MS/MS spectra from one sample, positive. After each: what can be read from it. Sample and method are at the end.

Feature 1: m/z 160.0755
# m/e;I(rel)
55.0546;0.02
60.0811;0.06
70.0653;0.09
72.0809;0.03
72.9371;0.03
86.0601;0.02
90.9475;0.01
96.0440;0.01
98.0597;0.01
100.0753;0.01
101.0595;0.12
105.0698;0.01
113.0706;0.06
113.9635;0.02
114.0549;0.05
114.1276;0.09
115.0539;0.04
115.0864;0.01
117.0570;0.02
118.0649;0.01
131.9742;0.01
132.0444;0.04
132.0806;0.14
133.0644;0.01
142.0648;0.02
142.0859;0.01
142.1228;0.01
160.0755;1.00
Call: Ion C10H10NO+, likely [M+H]+ of C10H9NO; structure open. Eluted at 27 s.

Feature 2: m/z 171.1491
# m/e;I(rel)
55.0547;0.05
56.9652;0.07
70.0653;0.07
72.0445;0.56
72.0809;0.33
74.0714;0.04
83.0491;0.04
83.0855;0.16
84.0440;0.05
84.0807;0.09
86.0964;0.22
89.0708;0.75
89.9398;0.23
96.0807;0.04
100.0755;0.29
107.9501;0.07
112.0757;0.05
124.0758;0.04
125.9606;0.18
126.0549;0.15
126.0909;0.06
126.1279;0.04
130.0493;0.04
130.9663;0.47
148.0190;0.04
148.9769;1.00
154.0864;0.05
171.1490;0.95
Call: Best ion formula, uncertain: C9H19N2O+. Eluted at 27 s.
Fragment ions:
55.0547 C4H7+
70.0653 C4H8N+
72.0445 C3H6NO+ (C6H13N lost)
72.0809 C4H10N+ (C5H9NO lost)
83.0491 C5H7O+ (C4H12N2 lost)
83.0855 C6H11+ (C3H8N2O lost)
84.0440 C4H6NO+ (C5H13N lost)
84.0807 C5H10N+ (C4H9NO lost)
86.0964 C5H12N+ (C4H7NO lost)
89.0708 C3H9N2O+ (C6H10 lost)
100.0755 C5H10NO+ (C4H9N lost)
112.0757 C6H10NO+ (C3H9N lost)
126.0909 C7H12NO+ (C2H7N lost)
126.1279 C8H16N+ (CH3NO lost)
171.1490 C9H19N2O+ (precursor)

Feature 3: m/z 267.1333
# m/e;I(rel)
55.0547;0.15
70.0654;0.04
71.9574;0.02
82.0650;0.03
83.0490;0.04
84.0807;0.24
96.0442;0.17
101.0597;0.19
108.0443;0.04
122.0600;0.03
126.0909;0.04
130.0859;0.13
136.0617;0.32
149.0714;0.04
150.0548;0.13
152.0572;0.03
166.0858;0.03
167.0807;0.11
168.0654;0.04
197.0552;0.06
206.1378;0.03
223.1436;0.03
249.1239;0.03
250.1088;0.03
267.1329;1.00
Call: Composition C13H19N2O4+; not identified further. Another ion of the same compound would help confirm this. Eluted at 24 s.
Fragment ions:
55.0547 C4H7+
70.0654 C4H8N+
82.0650 C5H8N+
83.0490 C5H7O+
84.0807 C5H10N+
96.0442 C5H6NO+
101.0597 C5H9O2+
108.0443 C6H6NO+
122.0600 C7H8NO+
126.0909 C7H12NO+
130.0859 C6H12NO2+
149.0714 C8H9N2O+
150.0548 C8H8NO2+
166.0858 C9H12NO2+
167.0807 C8H11N2O2+
168.0654 C8H10NO3+ (C5H9NO lost)
197.0552 C8H9N2O4+ (C5H10 lost)
223.1436 C12H19N2O2+ (CO2 lost)
249.1239 C13H17N2O3+ (H2O lost)
267.1329 C13H19N2O4+ (precursor)

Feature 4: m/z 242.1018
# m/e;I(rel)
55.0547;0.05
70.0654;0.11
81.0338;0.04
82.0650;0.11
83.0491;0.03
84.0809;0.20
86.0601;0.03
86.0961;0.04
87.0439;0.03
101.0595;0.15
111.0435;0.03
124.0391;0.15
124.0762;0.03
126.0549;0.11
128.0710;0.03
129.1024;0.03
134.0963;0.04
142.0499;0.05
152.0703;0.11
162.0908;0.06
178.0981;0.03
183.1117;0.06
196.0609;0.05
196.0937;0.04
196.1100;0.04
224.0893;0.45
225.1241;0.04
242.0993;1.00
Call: Neutral losses: C2H6O to 196.0609. Low-mass fragments fit 152.0703 C8H10NO2+, 142.0499 C6H8NO3+, 134.0963 C9H12N+, 126.0549 C6H8NO2+, 124.0391 C6H6NO2+, 111.0435 C6H7O2+, 101.0595 C5H9O2+, 87.0439 C4H7O2+, 86.0961 C5H12N+, 86.0601 C4H8NO+, 84.0809 C5H10N+, 83.0491 C5H7O+, 82.0650 C5H8N+, 81.0338 C5H5O+, 70.0654 C4H8N+, 55.0547 C4H7+. No confident formula. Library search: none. Eluted at 26 s.

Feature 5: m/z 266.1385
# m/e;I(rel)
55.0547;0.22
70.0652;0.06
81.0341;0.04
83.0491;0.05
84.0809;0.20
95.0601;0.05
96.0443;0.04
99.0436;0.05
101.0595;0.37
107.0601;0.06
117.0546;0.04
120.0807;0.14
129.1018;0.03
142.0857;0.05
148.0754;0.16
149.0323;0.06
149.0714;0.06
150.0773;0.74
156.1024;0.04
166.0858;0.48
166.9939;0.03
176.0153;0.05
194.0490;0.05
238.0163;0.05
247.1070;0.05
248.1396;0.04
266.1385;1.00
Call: Composition C14H20NO4+; not identified further. Eluted at 29 s.
Fragment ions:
55.0547 C4H7+
70.0652 C4H8N+
81.0341 C5H5O+
83.0491 C5H7O+
84.0809 C5H10N+
96.0443 C5H6NO+
99.0436 C5H7O2+
101.0595 C5H9O2+
117.0546 C5H9O3+
120.0807 C8H10N+
142.0857 C7H12NO2+
148.0754 C9H10NO+
156.1024 C8H14NO2+
166.0858 C9H12NO2+
266.1385 C14H20NO4+ (precursor)

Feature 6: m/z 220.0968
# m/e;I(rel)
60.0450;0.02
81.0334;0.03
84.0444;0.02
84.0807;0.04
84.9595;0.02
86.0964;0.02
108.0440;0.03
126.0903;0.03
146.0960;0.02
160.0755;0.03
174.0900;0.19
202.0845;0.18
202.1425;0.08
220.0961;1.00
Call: Composition C12H14NO3+; not identified further. A better scan would help confirm this. Eluted at 30 s.

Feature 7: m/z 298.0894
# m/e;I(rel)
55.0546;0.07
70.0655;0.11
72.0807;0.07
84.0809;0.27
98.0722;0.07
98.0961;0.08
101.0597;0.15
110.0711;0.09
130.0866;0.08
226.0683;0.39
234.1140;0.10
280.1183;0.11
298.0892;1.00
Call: Ion C11H17NNaO7+, likely [M+Na]+ of C11H17NO7; structure open. A better scan would help confirm this. Eluted at 29 s.
Fragment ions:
55.0546 C4H7+
70.0655 C4H8N+
72.0807 C4H10N+
84.0809 C5H10N+
98.0961 C6H12N+
101.0597 C5H9O2+
130.0866 C6H12NO2+
226.0683 C8H13NNaO5+ (C3H4O2 lost)
298.0892 C11H17NNaO7+ (precursor)
Ranked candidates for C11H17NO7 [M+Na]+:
CC(O)=NC1C2OCC(O2)C(O)C1OC(C)C(=O)O (43%)
CC(=O)NC1C2COC(O2)C(O)C1OC(C)C(=O)O (4%)
something else (53%)

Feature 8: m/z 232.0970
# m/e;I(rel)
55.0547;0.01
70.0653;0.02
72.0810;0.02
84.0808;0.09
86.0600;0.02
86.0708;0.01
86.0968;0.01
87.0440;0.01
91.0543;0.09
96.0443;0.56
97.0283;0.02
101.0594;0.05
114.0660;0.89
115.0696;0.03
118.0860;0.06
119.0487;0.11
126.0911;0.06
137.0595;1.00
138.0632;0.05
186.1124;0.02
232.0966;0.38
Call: Best ion formula, uncertain: C13H14NO3+. Eluted at 29 s.
Fragment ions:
84.0808 C5H10N+
91.0543 C7H7+
96.0443 C5H6NO+
101.0594 C5H9O2+
119.0487 C8H7O+
137.0595 C8H9O2+ (C5H5NO lost)
232.0966 C13H14NO3+ (precursor)
Ranked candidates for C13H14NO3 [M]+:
Oc1ccc[n+](CCc2ccc(O)c(O)c2)c1 (in silico) (18%)
something else (82%)

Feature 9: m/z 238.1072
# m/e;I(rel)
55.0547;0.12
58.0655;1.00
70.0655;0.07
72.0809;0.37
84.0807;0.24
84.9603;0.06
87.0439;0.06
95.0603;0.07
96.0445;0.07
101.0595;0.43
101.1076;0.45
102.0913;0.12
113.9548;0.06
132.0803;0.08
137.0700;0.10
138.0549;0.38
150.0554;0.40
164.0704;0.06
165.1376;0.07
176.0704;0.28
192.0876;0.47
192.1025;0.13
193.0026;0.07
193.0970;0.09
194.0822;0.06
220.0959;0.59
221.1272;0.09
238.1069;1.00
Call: Ion C12H16NO4+, likely [M+H]+ of C12H15NO4; structure open. Eluted at 26 s.
Fragment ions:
55.0547 C4H7+
58.0655 C3H8N+
70.0655 C4H8N+
72.0809 C4H10N+
84.0807 C5H10N+
87.0439 C4H7O2+
96.0445 C5H6NO+
101.0595 C5H9O2+
102.0913 C5H12NO+
132.0803 C9H10N+
138.0549 C7H8NO2+
150.0554 C8H8NO2+ (C4H8O2 lost)
164.0704 C9H10NO2+ (C3H6O2 lost)
176.0704 C10H10NO2+ (C2H6O2 lost)
192.1025 C11H14NO2+ (CH2O2 lost)
220.0959 C12H14NO3+ (H2O lost)
238.1069 C12H16NO4+ (precursor)
Ranked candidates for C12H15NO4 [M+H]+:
4-(4-carboxybutylamino)benzoic acid, O=C(O)CCCCNc1ccc(C(=O)O)cc1 (15%)
something else (85%)

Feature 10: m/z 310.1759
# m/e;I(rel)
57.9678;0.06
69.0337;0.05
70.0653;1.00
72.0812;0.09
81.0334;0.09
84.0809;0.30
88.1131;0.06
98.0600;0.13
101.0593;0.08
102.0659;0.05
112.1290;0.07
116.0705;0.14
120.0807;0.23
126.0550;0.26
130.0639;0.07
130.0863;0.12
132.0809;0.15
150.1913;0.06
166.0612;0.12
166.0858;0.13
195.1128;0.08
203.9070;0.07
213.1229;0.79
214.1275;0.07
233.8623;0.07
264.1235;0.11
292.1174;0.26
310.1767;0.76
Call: Likely Pro-Pro-Pro, O=C(O)C1CCCN1C(=O)C1CCCN1C(=O)C1CCCN1 or a close isomer (C15H23N3O4, [M+H]+). Class: Polypeptides. Eluted at 28 s.
Fragment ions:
69.0337 C4H5O+
70.0653 C4H8N+
72.0812 C4H10N+
81.0334 C5H5O+
84.0809 C5H10N+
98.0600 C5H8NO+
101.0593 C5H9O2+
102.0659 C3H8N3O+
116.0705 C5H10NO2+
120.0807 C8H10N+
126.0550 C6H8NO2+
130.0863 C6H12NO2+
132.0809 C9H10N+
166.0612 C7H8N3O2+
166.0858 C9H12NO2+
195.1128 C10H15N2O2+
213.1229 C10H17N2O3+ (C5H7NO lost)
264.1235 C14H18NO4+ (CH6N2 lost)
310.1767 C15H24N3O4+ (precursor)
Ranked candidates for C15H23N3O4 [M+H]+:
Pro-Pro-Pro, O=C(O)C1CCCN1C(=O)C1CCCN1C(=O)C1CCCN1 (72%)
something else (28%)

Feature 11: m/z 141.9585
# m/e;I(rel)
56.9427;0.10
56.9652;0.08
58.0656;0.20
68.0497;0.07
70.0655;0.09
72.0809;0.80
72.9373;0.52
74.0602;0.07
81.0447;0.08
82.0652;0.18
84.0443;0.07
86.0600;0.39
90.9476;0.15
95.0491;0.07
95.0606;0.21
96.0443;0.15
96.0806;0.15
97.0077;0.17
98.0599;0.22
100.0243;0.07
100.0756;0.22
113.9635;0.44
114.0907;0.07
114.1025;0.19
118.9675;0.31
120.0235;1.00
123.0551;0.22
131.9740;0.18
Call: Probably not a sample metabolite as such: iron adduct ion, FeC3H4NO2+. A better scan would help confirm this. Eluted at 26 s.

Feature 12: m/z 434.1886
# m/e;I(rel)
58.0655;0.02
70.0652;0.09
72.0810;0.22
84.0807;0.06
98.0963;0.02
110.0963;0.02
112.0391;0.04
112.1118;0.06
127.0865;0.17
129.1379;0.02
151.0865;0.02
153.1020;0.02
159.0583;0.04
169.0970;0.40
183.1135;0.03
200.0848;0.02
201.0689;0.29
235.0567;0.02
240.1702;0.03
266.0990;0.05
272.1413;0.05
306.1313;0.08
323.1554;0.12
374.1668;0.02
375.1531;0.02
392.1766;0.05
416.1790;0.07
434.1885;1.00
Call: Ion C17H32N5O4S2+, likely [M+H]+ of C17H31N5O4S2; structure open. Class: Carboxylic acids and derivatives. Eluted at 24 s.
Fragment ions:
70.0652 C4H8N+
72.0810 C4H10N+
84.0807 C5H10N+
110.0963 C7H12N+
112.0391 C5H6NO2+
112.1118 C7H14N+
127.0865 C6H11N2O+
129.1379 C7H17N2+
151.0865 C8H11N2O+
159.0583 C6H11N2OS+
169.0970 C8H13N2O2+
183.1135 C9H15N2O2+
200.0848 C8H14N3OS+
240.1702 C12H22N3O2+
266.0990 C9H20N3O2S2+
323.1554 C12H27N4O2S2+
374.1668 C15H28N5O2S2+ (C2H4O2 lost)
392.1766 C15H30N5O3S2+ (C2H2O lost)
416.1790 C17H30N5O3S2+ (H2O lost)
434.1885 C17H32N5O4S2+ (precursor)

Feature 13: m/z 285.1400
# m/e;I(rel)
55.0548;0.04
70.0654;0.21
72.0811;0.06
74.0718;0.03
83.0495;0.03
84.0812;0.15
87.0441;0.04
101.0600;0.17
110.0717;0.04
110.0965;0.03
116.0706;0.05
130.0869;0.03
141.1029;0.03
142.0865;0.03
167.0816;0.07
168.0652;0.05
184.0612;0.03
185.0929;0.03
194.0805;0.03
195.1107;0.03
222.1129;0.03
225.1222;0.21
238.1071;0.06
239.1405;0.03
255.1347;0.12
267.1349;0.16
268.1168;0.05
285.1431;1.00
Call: Low-mass fragments fit 167.0816 C8H11N2O2+, 142.0865 C7H12NO2+, 84.0812 C5H10N+, 83.0495 C5H7O+, 72.0811 C4H10N+, 70.0654 C4H8N+. No confident formula. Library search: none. Eluted at 25 s.

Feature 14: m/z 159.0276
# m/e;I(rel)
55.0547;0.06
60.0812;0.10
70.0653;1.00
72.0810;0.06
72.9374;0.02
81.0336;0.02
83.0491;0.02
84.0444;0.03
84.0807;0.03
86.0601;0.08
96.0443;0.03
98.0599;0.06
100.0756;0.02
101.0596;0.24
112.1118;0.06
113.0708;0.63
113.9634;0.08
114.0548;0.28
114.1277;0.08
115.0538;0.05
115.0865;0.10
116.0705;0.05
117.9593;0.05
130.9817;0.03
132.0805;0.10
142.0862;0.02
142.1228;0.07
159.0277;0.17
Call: Composition C5H4N4NaO+; not identified further. May be an in-source fragment. Some main peaks are unassigned, so the spectrum may be mixed. Eluted at 25 s.

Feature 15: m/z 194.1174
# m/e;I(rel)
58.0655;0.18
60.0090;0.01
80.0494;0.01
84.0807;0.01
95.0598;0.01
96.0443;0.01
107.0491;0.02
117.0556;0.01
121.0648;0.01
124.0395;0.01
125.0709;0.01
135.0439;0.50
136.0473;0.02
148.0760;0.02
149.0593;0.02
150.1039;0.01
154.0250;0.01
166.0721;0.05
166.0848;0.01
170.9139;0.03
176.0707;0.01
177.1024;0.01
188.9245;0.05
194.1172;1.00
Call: [M]+ of C11H16NO2; best candidate, uncertain: (4-carboxyphenyl)methyl-trimethylazanium, C[N+](C)(C)Cc1ccc(C(=O)O)cc1. Eluted at 29 s.
Fragment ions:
58.0655 C3H8N+
135.0439 C8H7O2+ (C3H9N lost)
194.1172 C11H16NO2+ (precursor)
Ranked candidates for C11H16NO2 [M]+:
(4-carboxyphenyl)methyl-trimethylazanium, C[N+](C)(C)Cc1ccc(C(=O)O)cc1 (55%)
(3-carboxyphenyl)methyl-trimethylazanium, C[N+](C)(C)Cc1cccc(C(=O)O)c1 (6%)
something else (39%)

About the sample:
Organism: Rattus
MS platform: Q Exactive
Preparation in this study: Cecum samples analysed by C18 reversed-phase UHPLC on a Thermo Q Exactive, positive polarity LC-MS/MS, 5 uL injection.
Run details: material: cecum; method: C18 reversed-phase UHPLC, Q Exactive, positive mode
Title: SEED - Rat Cecum
